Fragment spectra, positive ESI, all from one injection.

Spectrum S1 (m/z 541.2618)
171.1380	100 [C10H19O2+]
165.0911	27 [C10H13O2+]
89.0598	23 [C4H9O2+]
133.0859	11
142.9386	11
95.0856	10 [C7H11+]
81.0700	9 [C6H9+]
109.1012	8 [C8H13+]
57.0704	7 [C4H9+]
425.3423	6
Assignment: Ion formula probably C25H42NaO11+. This ion alone may not settle the call. (p = 0.71). It comes off at 5.2 min.

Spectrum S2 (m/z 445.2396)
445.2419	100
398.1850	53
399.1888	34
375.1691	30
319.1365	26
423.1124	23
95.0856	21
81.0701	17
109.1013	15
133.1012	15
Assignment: By mass alone: 109.1013 C8H13+, 95.0856 C7H11+, 81.0701 C6H9+. Formula: undetermined. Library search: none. It comes off at 5.2 min.

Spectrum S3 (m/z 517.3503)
517.3531	100 [precursor]
89.0597	13
133.0860	7
69.0703	5 [C5H9+]
431.1772	5
81.0699	4 [C6H9+]
123.1168	4 [C9H15+]
413.1665	4
85.0286	4 [C4H5O2+]
87.0440	4 [C4H7O2+]
Assignment: Likely formula C29H50O6 ([M+Na]+, ion C29H50NaO6+). This ion alone may not settle the call. (p = 0.77). It comes off at 5.2 min.

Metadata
Sample origin: Homo sapiens
Acquired on: Q Exactive
Study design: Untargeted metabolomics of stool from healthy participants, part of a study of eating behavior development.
Method: C18 RP-UHPLC, Q Exactive, positive mode
Clinical group: healthy
Material: stool
Extract: ethanol-water (9:1)
Dataset: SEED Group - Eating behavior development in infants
Keywords: Metabolomics
